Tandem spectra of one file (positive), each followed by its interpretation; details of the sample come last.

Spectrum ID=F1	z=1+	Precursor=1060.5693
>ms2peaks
85.0290,9 C4H5O2+
95.0858,6 C7H11+
97.0287,12 C5H5O2+
115.0391,6 C5H7O3+
123.1170,5 C9H15+
127.0392,6 C6H7O3+
133.0493,8 C5H9O4+
137.1326,5 C10H17+
141.0178,15 C6H5O4+
145.0496,15 C6H9O4+
149.1324,5 C11H17+
159.0285,4 C6H7O5+
163.0596,7 C6H11O5+
189.1636,6 C14H21+
191.1792,16 C14H23+
203.1793,5 C15H23+
205.1948,5 C15H25+
211.1475,6 C16H19+
229.1589,8 C16H21O+
247.1687,11 C16H23O2+
389.3196,5 C29H41+
391.3352,7 C29H43+
401.3194,11 C30H41+
407.3298,19 C29H43O+
409.3454,9 C29H45O+
419.3299,51 C30H43O+
437.3408,100 C30H45O2+
455.3514,37 C30H47O3+
-> [M+NH4]+ of C52H82O21; a weak lead is CC=C(C)C(=O)OC1CC(C)(C)CC2C3=CCC4C5(C)CCC(OC6OC(C(=O)O)C(O)C(OC7OCC(O)C(O)C7O)C6OC6OC(CO)C(O)C(O)C6O)C(C)(C)C5CCC4(C)C3(C)C(O)C(O)C12CO or something close to it. tR 414 s.

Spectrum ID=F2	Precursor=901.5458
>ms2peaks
529.2230,3
545.2175,13 C33H29N4O4+
547.2327,6 C33H31N4O4+
563.2276,45 C33H31N4O5+
573.2127,4 C34H29N4O5+
575.2630,3
589.2443,3
591.2370,5 C37H35O7+
593.2759,2
595.2554,3
605.2385,45 C35H33N4O6+
607.2544,7 C35H35N4O6+
622.2404,18 C35H34N4O7+•
623.2486,100 C35H35N4O7+
873.5501,6 C54H73N4O6+
883.5346,6 C55H71N4O6+
901.5430,49 C55H73N4O7+ precursor
-> Best ion formula, uncertain: C55H73N4O7+. tR 505 s.
Chance of each structure for C55H72N4O7 [M+H]+: C=CC1=C(C)C2=NC1=CC1=NC(=C(CC)C1=CO)C=c1[nH]c3c(c1C)C(=O)C(O)(C(=O)OC)C=3C1=NC(=C2)C(C)C1CCC(=O)OCC=C(C)CCCC(C)CCCC(C)CCCC(C)C (50%); none of these (50%)

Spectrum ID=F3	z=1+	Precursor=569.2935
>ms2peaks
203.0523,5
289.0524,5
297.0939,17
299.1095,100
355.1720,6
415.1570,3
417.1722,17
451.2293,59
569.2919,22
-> Ranked ion formulas (unconfirmed): C27H46NaO11+ 0.52; C33H45O6S+ 0.30. If right, neutral C27H46O11, [M+Na]+. If C27H46NaO11+: fragments: 451.2293 C22H36NaO8+, 417.1722 C17H30NaO10+, 355.1720 C16H28NaO7+, 299.1095 C12H20NaO7+, 297.0939 C12H18NaO7+, 289.0524 C9H14NaO9+, 203.0523 C6H12NaO6+. tR 443 s.

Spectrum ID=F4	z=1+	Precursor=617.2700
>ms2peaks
81.0704,3
95.0856,4
265.0075,2
283.0184,100 C6H13NaO9P+
334.8284,3
335.2571,33
617.2700,16 C27H47NaO12P+ precursor
-> A weak lead: LPI 18:3, C27H47O12P, [M+Na]+. This scan alone may not settle the call. tR 418 s.

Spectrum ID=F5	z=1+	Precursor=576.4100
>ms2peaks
57.0706,35 C4H9+
87.0445,14 C4H7O2+
89.0601,100 C4H9O2+
119.0855,4
121.0648,18 C8H9O+
131.0701,8 C6H11O3+
133.0858,93 C6H13O3+
147.0802,10 C10H11O+
149.0957,3
165.0908,27 C10H13O2+
167.1066,4
175.0965,3
177.1118,34 C8H17O4+
191.1062,5 C12H15O2+
209.1169,13 C12H17O3+
211.1323,4
221.1379,7 C10H21O5+
233.1896,28 C16H25O+
235.1324,4
255.1584,3
259.2055,4
277.2158,60 C18H29O2+
303.2316,3
321.2418,11
359.2048,4
447.2580,19 C22H39O9+
559.3834,28 C30H55O9+
576.4133,11 C30H58NO9+ precursor
-> Tentatively Anapoe-X-114, CC(C)(C)CC(C)(C)c1ccc(OCCOCCOCCOCCOCCOCCOCCOCCO)cc1 (C30H54O9, [M+NH4]+). tR 490 s.
Chance of each structure for C30H54O9 [M+NH4]+: Anapoe-X-114, CC(C)(C)CC(C)(C)c1ccc(OCCOCCOCCOCCOCCOCCOCCOCCO)cc1 (54%); CCCCCCCCc1ccc(OCCOCCOCCOCCOCCOCCOCCOCCO)cc1 (11%); none of these (35%)

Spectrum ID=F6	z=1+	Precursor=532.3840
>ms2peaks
57.0706,39 C4H9+
87.0444,12 C4H7O2+
89.0601,100
119.0855,7 C9H11+
120.0887,3
121.0648,24 C8H9O+
131.0703,5 C6H11O3+
133.0858,98
147.0802,9 C10H11O+
149.0958,3
165.0909,35 C10H13O2+
175.0963,3
177.1119,33
191.1066,5 C12H15O2+
209.1169,21 C12H17O3+
211.1325,4
221.1381,5
233.1896,30 C16H25O+
235.1326,3
253.1425,3
259.2057,4
277.2158,58 C18H29O2+
315.1809,5 C16H27O6+
321.2422,15
359.2044,5
403.2320,44 C20H35O8+
515.3570,44 C28H51O8+
532.3838,10 C28H54NO8+ precursor
-> [M+NH4]+ of C28H50O8, probably CC(C)(C)CC(C)(C)c1ccc(OCCOCCOCCOCCOCCOCCOCCO)cc1. Likely class: Benzene and substituted derivatives. tR 492 s.
Chance of each structure for C28H50O8 [M+NH4]+: CC(C)(C)CC(C)(C)c1ccc(OCCOCCOCCOCCOCCOCCOCCO)cc1 (79%); none of these (21%)

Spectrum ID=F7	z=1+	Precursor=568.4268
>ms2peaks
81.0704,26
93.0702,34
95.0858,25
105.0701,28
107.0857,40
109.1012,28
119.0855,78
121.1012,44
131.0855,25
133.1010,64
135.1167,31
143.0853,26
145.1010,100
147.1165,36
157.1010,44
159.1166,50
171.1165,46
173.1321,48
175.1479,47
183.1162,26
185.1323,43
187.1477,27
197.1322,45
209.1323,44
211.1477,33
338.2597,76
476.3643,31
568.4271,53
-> Small ions: 173.1321 C13H17+, 171.1165 C13H15+, 159.1166 C12H15+, 157.1010 C12H13+, 147.1165 C11H15+, 145.1010 C11H13+, 143.0853 C11H11+, 135.1167 C10H15+, 133.1010 C10H13+, 131.0855 C10H11+, 121.1012 C9H13+, 119.0855 C9H11+, 109.1012 C8H13+, 107.0857 C8H11+, 105.0701 C8H9+, 95.0858 C7H11+, 93.0702 C7H9+, 81.0704 C6H9+. Ranked ion formulas (unconfirmed): C38H54N3O+ 0.11. tR 504 s.

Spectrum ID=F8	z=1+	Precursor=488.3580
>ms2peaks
57.0706,38 C4H9+
87.0445,8 C4H7O2+
89.0601,100
121.0649,35 C8H9O+
133.0858,90
147.0802,9 C10H11O+
163.1117,3
165.0908,53 C10H13O2+
167.1067,3
177.1120,32
191.1068,4 C12H15O2+
209.1169,22 C12H17O3+
221.1380,3
233.1896,24 C16H25O+
253.1430,3
259.2047,2
271.1535,10 C14H23O5+
277.2158,55
315.1791,6 C16H27O6+
321.2418,11
359.2058,100 C18H31O7+
471.3313,58 C26H47O7+
488.3602,7 C26H50NO7+ precursor
-> [M+NH4]+ of C26H46O7, probably CC(C)(C)CC(C)(C)c1ccc(OCCOCCOCCOCCOCCOCCO)cc1. Likely class: Benzene and substituted derivatives. tR 493 s.
Chance of each structure for C26H46O7 [M+NH4]+: CC(C)(C)CC(C)(C)c1ccc(OCCOCCOCCOCCOCCOCCO)cc1 (78%); none of these (22%)

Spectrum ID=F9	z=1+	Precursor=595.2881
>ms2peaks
55.0549,2
67.0548,8 C5H7+
79.0547,4 C6H7+
81.0703,13 C6H9+
83.0497,4
93.0703,7 C7H9+
95.0858,12 C7H11+
98.9844,2
105.0702,2
107.0858,5 C8H11+
109.1014,7 C8H13+
119.0854,3
121.1012,7 C9H13+
123.1167,3
131.0854,2
133.1005,3
135.1167,5 C10H15+
145.1012,2
147.1166,2
149.1325,3
155.0099,2
173.1321,2
243.2099,2
261.0373,5 C6H14O9P+
261.2208,6 C18H29O+
335.2574,100 C21H35O3+
-> Probably LPI 18:3, C27H47O12P, as [M+H]+. tR 422 s.

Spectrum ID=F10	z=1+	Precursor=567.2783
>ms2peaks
60.0694,5
82.9078,8
95.0866,5 C7H11+
148.8084,6
309.3040,6
334.8321,20
334.8770,8
353.1536,10
355.1692,6
369.1518,7 C16H26NaO8+
371.1677,38 C16H28NaO8+
401.4753,7
411.1234,7
413.1446,7 C19H25O10+
415.1585,39
422.9572,8
449.2147,100 C22H34NaO8+
567.2751,54 C27H44NaO11+ precursor
-> C27H44NaO11+; most likely C27H44O11 as [M+Na]+. No structure assigned. This scan alone may not settle the call. tR 418 s.

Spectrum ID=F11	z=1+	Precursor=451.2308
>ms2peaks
297.0938,14 C12H18NaO7+
299.1097,100 C12H20NaO7+
451.2295,42 C22H36NaO8+ precursor
-> Best ion formula, uncertain: C22H36NaO8+. tR 418 s.

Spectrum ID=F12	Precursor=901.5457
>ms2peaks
529.2236,3
545.2176,17 C33H29N4O4+
547.2330,6 C33H31N4O4+
562.2213,2
563.2278,42 C33H31N4O5+
573.2120,6 C34H29N4O5+
575.2673,3
589.2433,4
591.2377,4 C37H35O7+
593.2756,2
595.2545,3
605.2386,55 C35H33N4O6+
607.2538,8 C35H35N4O6+
622.2408,17 C35H34N4O7+•
623.2488,100 C35H35N4O7+
873.5505,7 C54H73N4O6+
883.5331,6 C55H71N4O6+
901.5448,46 C55H73N4O7+ precursor
-> Best ion formula, uncertain: C55H73N4O7+. tR 473 s.
Chance of each structure for C55H72N4O7 [M+H]+: C=CC1=C(C)C2=NC1=CC1=NC(=C(CC)C1=CO)C=c1[nH]c3c(c1C)C(=O)C(O)(C(=O)OC)C=3C1=NC(=C2)C(C)C1CCC(=O)OCC=C(C)CCCC(C)CCCC(C)CCCC(C)C (50%); none of these (50%)

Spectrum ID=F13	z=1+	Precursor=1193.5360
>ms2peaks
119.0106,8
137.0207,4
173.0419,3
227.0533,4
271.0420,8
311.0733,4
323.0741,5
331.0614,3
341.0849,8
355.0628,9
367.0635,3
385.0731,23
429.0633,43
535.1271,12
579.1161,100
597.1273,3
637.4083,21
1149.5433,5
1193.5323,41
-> The ion is C57H86NaO25+. Another ion of the same compound would help confirm this. Some main peaks are unassigned, so the spectrum may be mixed. tR 426 s.

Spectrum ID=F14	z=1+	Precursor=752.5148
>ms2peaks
57.0706,36 C4H9+
87.0445,27 C4H7O2+
89.0601,100 C4H9O2+
117.0910,3
121.0649,12 C8H9O+
131.0701,11 C6H11O3+
133.0858,85 C6H13O3+
147.0802,8 C10H11O+
149.0959,3
165.0909,11 C10H13O2+
167.1062,3
175.0962,7 C8H15O4+
177.1119,30 C8H17O4+
191.1063,5 C12H15O2+
209.1167,4
211.1326,4
221.1376,5 C10H21O5+
233.1896,26 C16H25O+
235.1326,3
255.1581,3
259.2057,5 C18H27O+
262.2525,6 C18H32N+
277.2156,45 C18H29O2+
303.2321,3
321.2421,8 C20H33O3+
474.3772,5 C26H52NO6+
735.4899,6 C38H71O13+
752.5120,7 C38H74NO13+ precursor
-> [M+NH4]+ of C38H70O13, probably CC(C)(C)CC(C)(C)c1ccc(OCCOCCOCCOCCOCCOCCOCCOCCOCCOCCOCCOCCO)cc1. Likely class: Benzene and substituted derivatives. tR 486 s.
Chance of each structure for C38H70O13 [M+NH4]+: CC(C)(C)CC(C)(C)c1ccc(OCCOCCOCCOCCOCCOCCOCCOCCOCCOCCOCCOCCO)cc1 (73%); CCCCCCCCc1ccc(OCCOCCOCCOCCOCCOCCOCCOCCOCCOCCOCCOCCO)cc1 (4%); none of these (23%)

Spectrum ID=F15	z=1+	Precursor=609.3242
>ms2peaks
299.1100,7 C12H20NaO7+
395.2032,12 C19H32NaO7+
463.1926,3
481.2047,4
491.2610,100 C25H40NaO8+
609.3275,33 C30H50NaO11+ precursor
-> Best ion formula, uncertain: C30H50NaO11+. Another ion of the same compound would help confirm this. tR 445 s.

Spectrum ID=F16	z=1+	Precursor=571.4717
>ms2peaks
55.0550,14 C4H7+
57.0706,14 C4H9+
67.0549,15 C5H7+
69.0705,28 C5H9+
71.0861,12 C5H11+
79.0547,12 C6H7+
81.0703,19 C6H9+
83.0860,33 C6H11+
85.1015,5 C6H13+
91.0546,6 C7H7+
93.0702,20 C7H9+
95.0858,20 C7H11+
97.1015,35 C7H13+
105.0701,6 C8H9+
107.0857,13 C8H11+
109.1013,11 C8H13+
111.1170,14 C8H15+
119.0856,8 C9H11+
121.1012,23 C9H13+
131.0853,5 C10H11+
133.1010,9 C10H13+
135.1167,13 C10H15+
147.1168,6 C11H15+
149.1322,7 C11H17+
159.1167,5 C12H15+
161.1320,5 C12H17+
261.2208,8 C18H29O+
571.4714,100 C37H63O4+ precursor
-> Best ion formula, uncertain: C37H63O4+. tR 462 s.

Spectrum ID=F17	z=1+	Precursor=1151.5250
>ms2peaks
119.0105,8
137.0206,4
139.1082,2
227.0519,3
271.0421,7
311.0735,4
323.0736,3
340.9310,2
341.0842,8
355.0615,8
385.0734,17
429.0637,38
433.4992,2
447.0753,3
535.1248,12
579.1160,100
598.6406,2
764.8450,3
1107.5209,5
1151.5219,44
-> Best ion formula, uncertain: C55H84NaO24+. Some main peaks are unassigned, so the spectrum may be mixed. tR 420 s.

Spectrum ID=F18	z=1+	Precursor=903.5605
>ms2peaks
473.2342,2
503.2428,15
515.2409,4 C32H35O6+
521.2544,8
537.2487,32 C32H33N4O4+
538.2568,37
546.2225,3
547.2290,9
564.2309,7
565.2426,44 C33H33N4O5+
566.2484,2
575.2703,8
581.2755,13 C34H37N4O5+
591.2606,4 C35H35N4O5+
593.2319,3
597.2684,3
605.2402,2
606.2442,15
607.2527,33 C35H35N4O6+
623.2465,5
624.2538,27
625.2634,100 C35H37N4O7+
799.5462,3
816.5497,2
885.5505,16 C55H73N4O6+
903.5596,39 C55H75N4O7+ precursor
-> [M+H]+ of C55H74N4O7; a weak lead is C=Cc1c(C)c2cc3nc(c4c5nc(cc6[nH]c(cc1[nH]2)c(C)c6CC)C(C)=C5C(=O)OC4(O)C(=O)OC)C(CCC(=O)OCC=C(C)CCCC(C)CCCC(C)CCCC(C)C)C3C or something close to it. Likely class: Tetrapyrroles and derivatives. tR 462 s.
Chance of each structure for C55H74N4O7 [M+H]+: C=Cc1c(C)c2cc3nc(c4c5nc(cc6[nH]c(cc1[nH]2)c(C)c6CC)C(C)=C5C(=O)OC4(O)C(=O)OC)C(CCC(=O)OCC=C(C)CCCC(C)CCCC(C)CCCC(C)C)C3C (62%); none of these (38%)

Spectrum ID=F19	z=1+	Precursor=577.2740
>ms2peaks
67.0548,12 C5H7+
81.0703,21 C6H9+
93.0701,12 C7H9+
95.0857,31 C7H11+
98.9844,14 H4O4P+
109.1011,19 C8H13+
121.1012,24 C9H13+
123.1168,10 C9H15+
133.1010,17 C10H13+
135.1167,32 C10H15+
145.1014,15 C11H13+
147.1165,16 C11H15+
149.1324,20 C11H17+
155.0103,100 C3H8O5P+
159.1167,12 C12H15+
161.1322,21 C12H17+
163.1478,16 C12H19+
173.1325,10 C13H17+
175.1483,11 C13H19+
241.1941,12 C18H25+
243.2103,32 C18H27+
259.2056,45 C18H27O+
261.2209,79 C18H29O+
317.0638,18 C9H18O10P+
317.2466,11 C21H33O2+
334.8178,14
335.2576,84 C21H35O3+
351.2524,42 C21H35O4+
-> Best ion formula, uncertain: C27H46O11P+. This scan alone may not settle the call. tR 416 s.

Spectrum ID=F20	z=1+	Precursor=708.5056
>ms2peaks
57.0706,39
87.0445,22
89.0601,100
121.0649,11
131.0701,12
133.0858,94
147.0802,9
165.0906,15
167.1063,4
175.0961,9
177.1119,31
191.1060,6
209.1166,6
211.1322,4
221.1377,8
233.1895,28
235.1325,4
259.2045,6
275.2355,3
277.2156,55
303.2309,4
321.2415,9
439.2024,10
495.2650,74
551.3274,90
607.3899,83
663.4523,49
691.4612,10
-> Small ions: 121.0649 C8H9O+, 89.0601 C4H9O2+, 87.0445 C4H7O2+, 57.0706 C4H9+. Possible markers: 89.0601 (polyethylene glycol unit). tR 487 s.

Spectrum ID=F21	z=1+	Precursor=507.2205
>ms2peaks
67.0547,3
81.0700,5 C6H9+
82.9047,3
95.0857,5 C7H11+
107.0856,2
109.1017,3
149.1318,3
171.0502,2
293.0995,11 C13H18NaO6+
334.8378,3
334.8692,4
335.2578,6 C21H35O3+
361.0878,3
379.0982,7
389.1565,100 C19H26NaO7+
410.0288,2
507.2183,15 C24H36NaO10+ precursor
-> Best ion formula, uncertain: C24H36NaO10+. tR 439 s.

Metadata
Organism: Eryngium yuccifolium
MS platform: Orbitrap Fusion
Sample: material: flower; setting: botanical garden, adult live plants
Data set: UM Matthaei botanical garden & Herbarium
Keywords: Plant peptides
Accession: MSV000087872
